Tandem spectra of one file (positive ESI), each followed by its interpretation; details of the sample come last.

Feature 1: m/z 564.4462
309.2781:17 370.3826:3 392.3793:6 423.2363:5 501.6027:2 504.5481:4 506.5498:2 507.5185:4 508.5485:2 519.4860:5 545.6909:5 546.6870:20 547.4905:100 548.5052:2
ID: Tentative composition C30H62NO8+. Some main peaks are unassigned, so the spectrum may be mixed. Eluted at 27.0 min.

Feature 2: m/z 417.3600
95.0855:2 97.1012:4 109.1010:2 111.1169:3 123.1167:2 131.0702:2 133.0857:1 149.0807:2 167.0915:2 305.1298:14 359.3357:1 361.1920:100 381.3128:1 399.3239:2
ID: Tentative composition C24H49O5+. Some main peaks are unassigned, so the spectrum may be mixed. Eluted at 28.5 min.

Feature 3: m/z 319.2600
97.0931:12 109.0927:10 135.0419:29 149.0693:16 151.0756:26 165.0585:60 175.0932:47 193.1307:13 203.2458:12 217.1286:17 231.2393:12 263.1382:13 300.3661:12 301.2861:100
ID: No formula scored well. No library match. Eluted at 30.0 min.

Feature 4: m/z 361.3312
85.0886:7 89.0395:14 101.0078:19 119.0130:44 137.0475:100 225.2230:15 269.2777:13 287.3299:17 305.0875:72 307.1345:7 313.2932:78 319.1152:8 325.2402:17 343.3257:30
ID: Losses from the precursor: C2H2O3 to 287.3299. Low-mass fragments fit 89.0395 C7H5+. No formula scored well. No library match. Eluted at 30.2 min.

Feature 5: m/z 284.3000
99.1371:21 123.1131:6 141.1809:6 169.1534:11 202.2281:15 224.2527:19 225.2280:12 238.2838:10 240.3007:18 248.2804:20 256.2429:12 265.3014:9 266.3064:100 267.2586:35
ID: Losses from the precursor: 2 H2O to 248.2804, C3H9N to 225.2280. No formula scored well. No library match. Eluted at 31.6 min.

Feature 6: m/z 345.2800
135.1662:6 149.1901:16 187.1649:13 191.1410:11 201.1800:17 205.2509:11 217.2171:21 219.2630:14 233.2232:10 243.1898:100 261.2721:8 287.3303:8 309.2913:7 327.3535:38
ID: Tentative composition C23H37O2+. This scan alone may not settle the call. Some main peaks are unassigned, so the spectrum may be mixed. Eluted at 32.3 min.

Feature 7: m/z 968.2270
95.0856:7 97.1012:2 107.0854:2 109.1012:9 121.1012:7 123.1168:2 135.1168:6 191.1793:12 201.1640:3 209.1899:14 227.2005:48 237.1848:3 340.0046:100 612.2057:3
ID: Low-mass fragments fit 121.1012 C9H13+, 109.1012 C8H13+, 95.0856 C7H11+. No formula scored well. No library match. Eluted at 33.7 min.

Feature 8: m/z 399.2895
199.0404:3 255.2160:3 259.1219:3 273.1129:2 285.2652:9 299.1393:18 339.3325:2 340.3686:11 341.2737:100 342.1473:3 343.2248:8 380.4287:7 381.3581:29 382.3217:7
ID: Tentative composition C26H39O3+. This scan alone may not settle the call. Some main peaks are unassigned, so the spectrum may be mixed. Eluted at 33.8 min.

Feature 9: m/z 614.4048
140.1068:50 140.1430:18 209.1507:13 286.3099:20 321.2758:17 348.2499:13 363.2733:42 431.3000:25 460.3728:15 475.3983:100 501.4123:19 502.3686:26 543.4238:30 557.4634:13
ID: Low-mass fragments fit 140.1430 C9H18N+. No formula scored well. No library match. Eluted at 33.9 min.

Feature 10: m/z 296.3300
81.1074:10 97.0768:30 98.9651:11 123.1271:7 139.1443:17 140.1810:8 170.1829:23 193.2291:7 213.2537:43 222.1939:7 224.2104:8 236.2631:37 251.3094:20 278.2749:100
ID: Losses from the precursor: CH3NO to 251.3094. No formula scored well. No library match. Eluted at 34.2 min.

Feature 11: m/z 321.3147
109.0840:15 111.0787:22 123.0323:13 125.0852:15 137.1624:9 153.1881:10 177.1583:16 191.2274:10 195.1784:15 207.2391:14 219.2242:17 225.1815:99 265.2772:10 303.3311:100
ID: Composition C22H41O+; not identified further. This scan alone may not settle the call. Some main peaks are unassigned, so the spectrum may be mixed. Eluted at 35.3 min.

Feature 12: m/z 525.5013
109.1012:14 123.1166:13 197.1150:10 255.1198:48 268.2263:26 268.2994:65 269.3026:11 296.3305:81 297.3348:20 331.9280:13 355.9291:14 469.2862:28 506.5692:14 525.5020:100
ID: Low-mass fragments fit 123.1166 C9H15+, 109.1012 C8H13+. No formula scored well. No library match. Eluted at 38.5 min.

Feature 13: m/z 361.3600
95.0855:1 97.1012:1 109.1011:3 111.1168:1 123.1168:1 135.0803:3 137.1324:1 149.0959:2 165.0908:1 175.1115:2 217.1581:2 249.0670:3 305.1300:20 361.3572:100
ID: Low-mass fragments fit 137.1324 C10H17+, 123.1168 C9H15+, 109.1011 C8H13+. No formula scored well. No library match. Eluted at 38.6 min.

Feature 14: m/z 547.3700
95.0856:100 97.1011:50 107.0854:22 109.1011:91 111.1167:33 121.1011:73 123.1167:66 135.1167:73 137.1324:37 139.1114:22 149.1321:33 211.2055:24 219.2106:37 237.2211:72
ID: Low-mass fragments fit 121.1011 C9H13+, 109.1011 C8H13+, 95.0856 C7H11+. No formula scored well. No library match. Eluted at 39.9 min.

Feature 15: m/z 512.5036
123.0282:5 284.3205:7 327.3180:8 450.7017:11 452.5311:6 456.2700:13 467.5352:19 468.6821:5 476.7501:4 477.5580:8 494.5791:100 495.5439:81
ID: Likely inorganic or metal-containing ion. Eluted at 40.2 min.

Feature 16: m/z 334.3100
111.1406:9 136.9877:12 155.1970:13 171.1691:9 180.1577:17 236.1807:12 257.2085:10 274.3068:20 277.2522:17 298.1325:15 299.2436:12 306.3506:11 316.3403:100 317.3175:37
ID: Tentative composition C22H40NO+. Eluted at 40.5 min.

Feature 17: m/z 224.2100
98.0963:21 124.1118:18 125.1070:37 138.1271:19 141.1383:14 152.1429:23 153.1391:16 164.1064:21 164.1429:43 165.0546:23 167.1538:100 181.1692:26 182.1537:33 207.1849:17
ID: Losses from the precursor: NH3 to 207.1849. Low-mass fragments fit 167.1538 C10H19N2+, 164.1429 C11H18N+, 125.1070 C7H13N2+. No formula scored well. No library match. Eluted at 41.1 min.

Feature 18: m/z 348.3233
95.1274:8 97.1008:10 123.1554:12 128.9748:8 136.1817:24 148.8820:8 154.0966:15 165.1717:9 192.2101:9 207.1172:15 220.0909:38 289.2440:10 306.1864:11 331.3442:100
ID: Low-mass fragments fit 97.1008 C7H13+. No formula scored well. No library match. Eluted at 42.3 min.

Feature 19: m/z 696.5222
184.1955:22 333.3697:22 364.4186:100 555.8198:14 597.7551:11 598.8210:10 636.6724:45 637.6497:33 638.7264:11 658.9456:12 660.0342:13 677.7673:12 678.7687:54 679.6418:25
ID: Likely inorganic or metal-containing ion. Eluted at 42.5 min.

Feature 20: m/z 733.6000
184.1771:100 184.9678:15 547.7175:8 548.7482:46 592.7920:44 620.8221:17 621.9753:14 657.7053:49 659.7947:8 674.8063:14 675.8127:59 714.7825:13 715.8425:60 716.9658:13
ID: Tentative composition C49H78N2NaO+. Some main peaks are unassigned, so the spectrum may be mixed. Eluted at 46.1 min.

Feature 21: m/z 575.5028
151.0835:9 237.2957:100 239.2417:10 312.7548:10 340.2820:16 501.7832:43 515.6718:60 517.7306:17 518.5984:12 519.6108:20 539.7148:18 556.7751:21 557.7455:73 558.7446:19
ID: Likely inorganic or metal-containing ion. Eluted at 47.9 min.

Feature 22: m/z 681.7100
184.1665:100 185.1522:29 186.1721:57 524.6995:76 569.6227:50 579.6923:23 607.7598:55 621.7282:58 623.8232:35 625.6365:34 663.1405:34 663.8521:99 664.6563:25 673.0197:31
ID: Likely inorganic or metal-containing ion. Eluted at 48.1 min.

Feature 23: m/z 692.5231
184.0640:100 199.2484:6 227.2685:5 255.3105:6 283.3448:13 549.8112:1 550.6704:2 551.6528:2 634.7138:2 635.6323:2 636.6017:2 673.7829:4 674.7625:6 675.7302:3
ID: Tentative composition C37H75NO8P+. Eluted at 50.3 min.

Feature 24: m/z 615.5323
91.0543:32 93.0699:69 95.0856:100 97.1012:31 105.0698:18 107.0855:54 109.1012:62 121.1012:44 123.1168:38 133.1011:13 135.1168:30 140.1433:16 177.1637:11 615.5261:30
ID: Likely formula C40H72O5 ([M+H-H2O]+, ion C40H71O4+). Eluted at 51.2 min.

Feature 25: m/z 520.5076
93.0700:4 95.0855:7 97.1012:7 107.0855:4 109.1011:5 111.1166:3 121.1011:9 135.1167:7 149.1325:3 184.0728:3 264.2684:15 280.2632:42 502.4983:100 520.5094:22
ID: Losses from the precursor: H2O to 502.4983. Fragments: 502.4983 C34H64NO+, 280.2632 C18H34NO+. Likely the lipid Cer 34:1;O2 (C34H67NO3, [M+H-H2O]+). Eluted at 52.5 min.

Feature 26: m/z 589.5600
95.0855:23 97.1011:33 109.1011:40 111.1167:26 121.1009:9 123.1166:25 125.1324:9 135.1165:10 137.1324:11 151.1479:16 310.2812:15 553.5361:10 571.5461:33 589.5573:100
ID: Low-mass fragments fit 111.1167 C8H15+, 109.1011 C8H13+, 97.1011 C7H13+. No formula scored well. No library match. Eluted at 53.2 min.

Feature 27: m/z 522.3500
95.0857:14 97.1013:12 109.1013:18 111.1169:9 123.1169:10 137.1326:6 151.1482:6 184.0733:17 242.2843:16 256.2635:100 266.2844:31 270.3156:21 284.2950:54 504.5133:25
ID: Low-mass fragments fit 109.1013 C8H13+, 97.1013 C7H13+, 95.0857 C7H11+. No formula scored well. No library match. Eluted at 54.7 min.

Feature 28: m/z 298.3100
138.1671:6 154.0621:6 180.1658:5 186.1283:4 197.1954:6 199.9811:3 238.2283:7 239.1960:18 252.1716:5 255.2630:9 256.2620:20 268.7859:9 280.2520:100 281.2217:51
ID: Likely formula C19H39NO ([M+H]+, ion C19H40NO+). Some main peaks are unassigned, so the spectrum may be mixed. Eluted at 54.8 min.

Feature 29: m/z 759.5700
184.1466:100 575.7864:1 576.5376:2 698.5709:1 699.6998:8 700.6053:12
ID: Tentative composition C42H81NO8P+. The selected precursor is its M+1 isotope peak. Eluted at 55.8 min.

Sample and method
Species: Homo sapiens
Mass spectrometer: LTQ Orbitrap Velos
Preparation in this study: MPLEx chloroform/methanol extraction of cell monolayers; lipid (organic) phase analysed by LC-MS/MS on an LTQ Orbitrap Velos, positive mode, HSS T3 column.
Method: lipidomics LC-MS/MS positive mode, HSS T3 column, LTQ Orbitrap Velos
Treatment: mock infection
Material: primary human airway epithelial cells
Time: 36 h
Data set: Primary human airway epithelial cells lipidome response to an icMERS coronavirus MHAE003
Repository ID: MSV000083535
